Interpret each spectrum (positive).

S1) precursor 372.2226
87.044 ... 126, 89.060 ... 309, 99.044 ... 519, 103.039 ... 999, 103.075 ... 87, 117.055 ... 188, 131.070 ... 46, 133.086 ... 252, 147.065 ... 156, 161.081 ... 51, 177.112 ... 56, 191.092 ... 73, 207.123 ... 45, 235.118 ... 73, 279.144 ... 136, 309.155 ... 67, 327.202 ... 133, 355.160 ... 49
C15H34NO9+; most likely C15H30O9 as [M+NH4]+. No structure assigned. Confidence 0.87. Retention 3.4 min.
Structure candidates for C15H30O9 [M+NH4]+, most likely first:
- O=C(O)CCOCCOCCOCCOCCOCCOCCO 28%
- COC(=O)COCCOCCOCCOCCOCCOCCO 5%
- other 67%
Assigned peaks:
- m/z 87.044 C4H7O2+
- m/z 89.060 C4H9O2+
- m/z 99.044 C5H7O2+
- m/z 103.039 C4H7O3+
- m/z 103.075 C5H11O2+
- m/z 117.055 C5H9O3+
- m/z 131.070 C6H11O3+
- m/z 147.065 C6H11O4+
- m/z 161.081 C7H13O4+
- m/z 177.112 C8H17O4+
- m/z 191.092 C8H15O5+
- m/z 207.123 C9H19O5+
- m/z 279.144 C12H23O7+ (C3H11NO2 lost)
- m/z 309.155 C13H25O8+ (C2H9NO lost)
- m/z 327.202 C14H31O8+ (CH3NO lost)

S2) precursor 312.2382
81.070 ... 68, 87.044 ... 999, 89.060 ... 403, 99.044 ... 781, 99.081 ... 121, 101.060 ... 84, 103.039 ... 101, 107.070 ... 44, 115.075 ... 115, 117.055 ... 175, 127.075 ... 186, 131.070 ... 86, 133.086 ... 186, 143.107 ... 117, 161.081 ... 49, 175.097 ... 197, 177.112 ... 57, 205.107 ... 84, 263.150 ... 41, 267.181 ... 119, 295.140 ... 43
C14H34NO6+; most likely C14H30O6 as [M+NH4]+. No structure assigned. A better scan would help confirm this. Confidence 0.87. Retention 3.9 min.
Assigned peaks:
- m/z 81.070 C6H9+
- m/z 87.044 C4H7O2+
- m/z 89.060 C4H9O2+
- m/z 99.044 C5H7O2+
- m/z 99.081 C6H11O+
- m/z 101.060 C5H9O2+
- m/z 103.039 C4H7O3+
- m/z 107.070 C4H11O3+
- m/z 115.075 C6H11O2+
- m/z 117.055 C5H9O3+
- m/z 127.075 C7H11O2+
- m/z 131.070 C6H11O3+
- m/z 143.107 C8H15O2+
- m/z 161.081 C7H13O4+
- m/z 267.181 C12H27O6+ (C2H7N lost)

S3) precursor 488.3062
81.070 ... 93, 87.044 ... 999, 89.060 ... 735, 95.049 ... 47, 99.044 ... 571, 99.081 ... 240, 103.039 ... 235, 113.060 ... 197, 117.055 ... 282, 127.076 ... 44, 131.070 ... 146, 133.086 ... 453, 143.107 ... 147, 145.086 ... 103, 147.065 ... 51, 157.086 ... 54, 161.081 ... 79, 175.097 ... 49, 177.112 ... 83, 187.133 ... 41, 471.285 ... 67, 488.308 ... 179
C21H46NO11+; most likely C21H42O11 as [M+NH4]+. No structure assigned. Confidence 0.89. Retention 5.1 min.
Structure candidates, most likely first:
- OCCOCCOCCOCCOCCOCCOCCOCCOCCOCC1CO1 as [M+NH4]+ 11%
- COCCOCCOCCOCCOCCOCCOCCOCCOCCC(=O)OC as [M+NH4]+ 9%
- NCOCCOCCOCCOCCOCCOCCOCCOCCOCCOCCO as [M+H]+ 5%
- other 75%
Assigned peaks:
- m/z 81.070 C6H9+
- m/z 87.044 C4H7O2+
- m/z 89.060 C4H9O2+
- m/z 95.049 C6H7O+
- m/z 99.044 C5H7O2+
- m/z 99.081 C6H11O+
- m/z 103.039 C4H7O3+
- m/z 113.060 C6H9O2+
- m/z 117.055 C5H9O3+
- m/z 127.076 C7H11O2+
- m/z 131.070 C6H11O3+
- m/z 143.107 C8H15O2+
- m/z 145.086 C7H13O3+
- m/z 147.065 C6H11O4+
- m/z 157.086 C8H13O3+
- m/z 161.081 C7H13O4+
- m/z 175.097 C8H15O4+
- m/z 177.112 C8H17O4+
- m/z 187.133 C10H19O3+
- m/z 488.308 precursor

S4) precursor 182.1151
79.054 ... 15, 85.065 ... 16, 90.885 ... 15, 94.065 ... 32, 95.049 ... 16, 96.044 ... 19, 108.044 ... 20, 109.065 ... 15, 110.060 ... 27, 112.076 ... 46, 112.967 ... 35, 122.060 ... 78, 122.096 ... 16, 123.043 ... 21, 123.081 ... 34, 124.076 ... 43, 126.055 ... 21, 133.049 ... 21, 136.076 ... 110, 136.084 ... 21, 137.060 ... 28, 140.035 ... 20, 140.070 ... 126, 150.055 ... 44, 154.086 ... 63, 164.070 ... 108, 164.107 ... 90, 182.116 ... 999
Ion formula C8H17NNaO2+; adduct and structure open. Another ion of the same compound would help confirm this. Retention 3.2 min.

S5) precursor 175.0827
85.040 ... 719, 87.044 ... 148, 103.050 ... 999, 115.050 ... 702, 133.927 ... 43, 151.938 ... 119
C5H11N4O3+; most likely C5H10N4O3 as [M+H]+. No structure assigned. Confidence 0.81. Retention 0.9 min.
Assigned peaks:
- m/z 85.040 C3H5N2O+ (C2H6N2O2 lost)
- m/z 103.050 C3H7N2O2+ (C2H4N2O lost)
- m/z 115.050 C4H7N2O2+ (CH4N2O lost)

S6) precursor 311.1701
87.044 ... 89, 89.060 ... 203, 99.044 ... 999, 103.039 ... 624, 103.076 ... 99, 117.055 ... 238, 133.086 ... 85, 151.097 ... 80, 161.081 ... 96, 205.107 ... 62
C13H27O8+; most likely C13H26O8 as [M+H]+. No structure assigned. Confidence 0.81. Retention 3.2 min.
Structure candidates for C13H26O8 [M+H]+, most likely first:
- O=C(O)CCOCCOCCOCCOCCOCCO 18%
- O=C(CCOCCOCCOCCOCCO)OCCO (in silico) 8%
- O=C(CCOCCOCCOCCO)OCCOCCO (in silico) 3%
- other 71%
Assigned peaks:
- m/z 87.044 C4H7O2+
- m/z 89.060 C4H9O2+
- m/z 99.044 C5H7O2+
- m/z 103.039 C4H7O3+
- m/z 103.076 C5H11O2+
- m/z 117.055 C5H9O3+
- m/z 151.097 C6H15O4+
- m/z 161.081 C7H13O4+
- m/z 205.107 C9H17O5+

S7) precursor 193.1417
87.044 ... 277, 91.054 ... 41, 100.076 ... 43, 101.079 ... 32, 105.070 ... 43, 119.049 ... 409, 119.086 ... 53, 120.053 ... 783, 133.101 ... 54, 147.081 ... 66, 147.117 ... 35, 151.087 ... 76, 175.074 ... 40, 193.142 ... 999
Ion formula C12H18NO+; adduct and structure open. The selected precursor is its M+1 isotope peak. Retention 1.0 min.

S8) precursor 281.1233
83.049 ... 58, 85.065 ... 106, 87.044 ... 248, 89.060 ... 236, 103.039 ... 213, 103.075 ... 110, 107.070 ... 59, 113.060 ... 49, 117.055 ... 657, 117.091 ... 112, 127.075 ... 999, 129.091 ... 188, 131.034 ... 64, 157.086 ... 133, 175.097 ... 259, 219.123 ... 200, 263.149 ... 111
C11H21O8+; most likely C11H20O8 as [M+H]+. No structure assigned. Class: Carboxylic acids and derivatives. Confidence 0.86. Retention 3.6 min.
Assigned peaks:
- m/z 83.049 C5H7O+
- m/z 85.065 C5H9O+
- m/z 87.044 C4H7O2+
- m/z 89.060 C4H9O2+
- m/z 103.039 C4H7O3+
- m/z 103.075 C5H11O2+
- m/z 107.070 C4H11O3+
- m/z 113.060 C6H9O2+
- m/z 117.055 C5H9O3+
- m/z 117.091 C6H13O2+
- m/z 127.075 C7H11O2+
- m/z 129.091 C7H13O2+
- m/z 131.034 C5H7O4+
- m/z 157.086 C8H13O3+
- m/z 175.097 C8H15O4+
- m/z 219.123 C10H19O5+ (CH2O3 lost)

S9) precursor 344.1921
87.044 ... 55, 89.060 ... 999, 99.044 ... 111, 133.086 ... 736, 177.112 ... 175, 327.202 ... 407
Fragments with one fitting formula: 99.044 C5H7O2+, 89.060 C4H9O2+, 87.044 C4H7O2+. Formula: undetermined. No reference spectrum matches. Retention 3.0 min.

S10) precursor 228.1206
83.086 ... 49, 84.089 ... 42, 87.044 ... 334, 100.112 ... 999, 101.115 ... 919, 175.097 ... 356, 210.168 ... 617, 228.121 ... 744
[M+Na]+ of C9H19NO4; a weak lead is Dexpanthenol, CC(C)(CO)C(O)C(=O)NCCCO or something close to it. Another ion of the same compound would help confirm this. Confidence 0.64. Retention 1.9 min.
Assigned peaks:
- m/z 83.086 C6H11+
- m/z 87.044 C4H7O2+
- m/z 100.112 C6H14N+
- m/z 175.097 C8H15O4+ (CH4NNa lost)
- m/z 228.121 precursor

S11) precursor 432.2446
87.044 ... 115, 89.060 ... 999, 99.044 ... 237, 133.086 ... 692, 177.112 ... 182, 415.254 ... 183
Tentative composition C17H38NO11+. Confidence 0.69. Retention 3.7 min.
Structure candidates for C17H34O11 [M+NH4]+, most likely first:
- O=C(O)OCCOCCOCCOCCOCCOCCOCCOCCO 49%
- other 51%
Assigned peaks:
- m/z 87.044 C4H7O2+
- m/z 89.060 C4H9O2+
- m/z 99.044 C5H7O2+
- m/z 177.112 C8H17O4+

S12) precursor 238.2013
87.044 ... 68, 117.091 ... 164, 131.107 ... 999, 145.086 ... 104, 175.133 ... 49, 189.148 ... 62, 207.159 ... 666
Losses from the precursor: CH5N to 207.159. Formula: undetermined. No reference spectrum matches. Retention 4.6 min.

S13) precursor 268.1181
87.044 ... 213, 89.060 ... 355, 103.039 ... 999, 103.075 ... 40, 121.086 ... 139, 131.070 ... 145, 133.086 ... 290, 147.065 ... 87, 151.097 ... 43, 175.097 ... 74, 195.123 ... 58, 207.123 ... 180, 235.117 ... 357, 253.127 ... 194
Fragments with one fitting formula: 147.065 C6H11O4+, 131.070 C6H11O3+, 121.086 C5H13O3+, 103.039 C4H7O3+, 89.060 C4H9O2+, 87.044 C4H7O2+. Formula: undetermined. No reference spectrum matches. Retention 2.1 min.

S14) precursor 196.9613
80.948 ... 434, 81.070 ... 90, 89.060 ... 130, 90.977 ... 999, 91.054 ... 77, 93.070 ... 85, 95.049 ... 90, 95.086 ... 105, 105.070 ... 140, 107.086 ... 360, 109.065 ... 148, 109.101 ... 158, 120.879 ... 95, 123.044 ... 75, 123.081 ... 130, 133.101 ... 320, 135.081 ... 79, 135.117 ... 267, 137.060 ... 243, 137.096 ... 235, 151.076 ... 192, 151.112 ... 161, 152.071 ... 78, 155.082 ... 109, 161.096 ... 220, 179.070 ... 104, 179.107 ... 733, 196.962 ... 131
Reads as inorganic or metal-containing ion. A better scan would help confirm this. Confidence 0.76. Retention 0.8 min.

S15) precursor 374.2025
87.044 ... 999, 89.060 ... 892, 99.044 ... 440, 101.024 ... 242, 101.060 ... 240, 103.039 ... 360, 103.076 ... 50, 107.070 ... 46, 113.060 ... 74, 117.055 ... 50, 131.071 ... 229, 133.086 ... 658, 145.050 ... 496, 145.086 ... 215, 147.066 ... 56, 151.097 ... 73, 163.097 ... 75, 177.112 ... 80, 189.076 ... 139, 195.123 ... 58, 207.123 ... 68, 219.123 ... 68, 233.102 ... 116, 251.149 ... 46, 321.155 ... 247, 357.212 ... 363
Tentative composition C14H32NO10+. Confidence 0.61. Retention 3.1 min.
Assigned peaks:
- m/z 87.044 C4H7O2+
- m/z 89.060 C4H9O2+
- m/z 99.044 C5H7O2+
- m/z 101.024 C4H5O3+
- m/z 101.060 C5H9O2+
- m/z 103.039 C4H7O3+
- m/z 103.076 C5H11O2+
- m/z 107.070 C4H11O3+
- m/z 113.060 C6H9O2+
- m/z 117.055 C5H9O3+
- m/z 131.071 C6H11O3+
- m/z 145.050 C6H9O4+
- m/z 145.086 C7H13O3+
- m/z 147.066 C6H11O4+
- m/z 151.097 C6H15O4+
- m/z 163.097 C7H15O4+
- m/z 177.112 C8H17O4+
- m/z 189.076 C8H13O5+
- m/z 195.123 C8H19O5+
- m/z 207.123 C9H19O5+
- m/z 251.149 C11H23O6+
- m/z 321.155 C14H25O8+ (2 H2O + NH3 lost)

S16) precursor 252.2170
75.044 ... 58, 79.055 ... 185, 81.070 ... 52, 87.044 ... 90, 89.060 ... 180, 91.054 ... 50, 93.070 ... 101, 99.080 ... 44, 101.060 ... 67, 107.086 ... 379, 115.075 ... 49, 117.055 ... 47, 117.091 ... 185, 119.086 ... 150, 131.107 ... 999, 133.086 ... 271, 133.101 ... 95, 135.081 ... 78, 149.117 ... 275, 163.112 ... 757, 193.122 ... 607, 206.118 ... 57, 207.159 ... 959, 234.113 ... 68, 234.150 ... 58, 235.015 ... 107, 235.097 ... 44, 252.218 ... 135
C12H30NO4+; most likely C12H26O4 as [M+NH4]+. No structure assigned. A better scan would help confirm this. Confidence 0.87. Retention 4.4 min.
Assigned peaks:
- m/z 75.044 C3H7O2+
- m/z 79.055 C6H7+
- m/z 81.070 C6H9+
- m/z 87.044 C4H7O2+
- m/z 89.060 C4H9O2+
- m/z 91.054 C7H7+
- m/z 93.070 C7H9+
- m/z 99.080 C6H11O+
- m/z 101.060 C5H9O2+
- m/z 107.086 C8H11+
- m/z 115.075 C6H11O2+
- m/z 117.055 C5H9O3+
- m/z 117.091 C6H13O2+
- m/z 119.086 C9H11+
- m/z 131.107 C7H15O2+
- m/z 149.117 C7H17O3+
- m/z 207.159 C10H23O4+ (C2H7N lost)
- m/z 252.218 precursor

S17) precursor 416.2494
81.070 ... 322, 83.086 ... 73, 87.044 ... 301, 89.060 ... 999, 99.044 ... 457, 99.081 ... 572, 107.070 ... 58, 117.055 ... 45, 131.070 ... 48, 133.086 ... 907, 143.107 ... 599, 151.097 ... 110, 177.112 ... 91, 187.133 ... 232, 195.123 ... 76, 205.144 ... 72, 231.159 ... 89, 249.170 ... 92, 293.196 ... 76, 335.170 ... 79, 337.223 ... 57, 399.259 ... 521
C17H38NO10+; most likely C17H34O10 as [M+NH4]+. No structure assigned. Confidence 0.74. Retention 4.8 min.
Structure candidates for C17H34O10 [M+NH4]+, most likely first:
- O=C(O)CCOCCOCCOCCOCCOCCOCCOCCO 45%
- other 55%
Assigned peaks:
- m/z 81.070 C6H9+
- m/z 83.086 C6H11+
- m/z 87.044 C4H7O2+
- m/z 89.060 C4H9O2+
- m/z 99.044 C5H7O2+
- m/z 99.081 C6H11O+
- m/z 107.070 C4H11O3+
- m/z 117.055 C5H9O3+
- m/z 131.070 C6H11O3+
- m/z 143.107 C8H15O2+
- m/z 151.097 C6H15O4+
- m/z 177.112 C8H17O4+
- m/z 187.133 C10H19O3+
- m/z 195.123 C8H19O5+
- m/z 205.144 C10H21O4+
- m/z 249.170 C12H25O5+
- m/z 293.196 C14H29O6+
- m/z 335.170 C15H27O8+ (C2H11NO2 lost)
- m/z 337.223 C16H33O7+ (CH5NO3 lost)

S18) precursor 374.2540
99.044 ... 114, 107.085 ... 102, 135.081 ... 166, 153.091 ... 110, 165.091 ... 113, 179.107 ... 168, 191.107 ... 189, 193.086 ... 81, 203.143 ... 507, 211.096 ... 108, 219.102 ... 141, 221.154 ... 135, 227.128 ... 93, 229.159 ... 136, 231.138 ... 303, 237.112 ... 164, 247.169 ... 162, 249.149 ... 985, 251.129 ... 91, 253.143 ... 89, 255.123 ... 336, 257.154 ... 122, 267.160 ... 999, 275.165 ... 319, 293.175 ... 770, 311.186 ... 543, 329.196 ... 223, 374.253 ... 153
Probably not a sample metabolite as such: calcium adduct ion, CaC14H39N4O3Na+. Confidence 0.64. Retention 5.3 min.

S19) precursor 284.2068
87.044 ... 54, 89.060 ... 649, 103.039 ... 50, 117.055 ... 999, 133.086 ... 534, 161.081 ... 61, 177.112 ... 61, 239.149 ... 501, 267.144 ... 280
C12H30NO6+; most likely C12H26O6 as [M+NH4]+. No structure assigned. Confidence 0.75. Retention 3.3 min.
Assigned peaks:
- m/z 87.044 C4H7O2+
- m/z 89.060 C4H9O2+
- m/z 103.039 C4H7O3+
- m/z 117.055 C5H9O3+
- m/z 239.149 C10H23O6+ (C2H7N lost)

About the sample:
Source given for the study: environmental samples
Mass spectrometer: Q Exactive
Study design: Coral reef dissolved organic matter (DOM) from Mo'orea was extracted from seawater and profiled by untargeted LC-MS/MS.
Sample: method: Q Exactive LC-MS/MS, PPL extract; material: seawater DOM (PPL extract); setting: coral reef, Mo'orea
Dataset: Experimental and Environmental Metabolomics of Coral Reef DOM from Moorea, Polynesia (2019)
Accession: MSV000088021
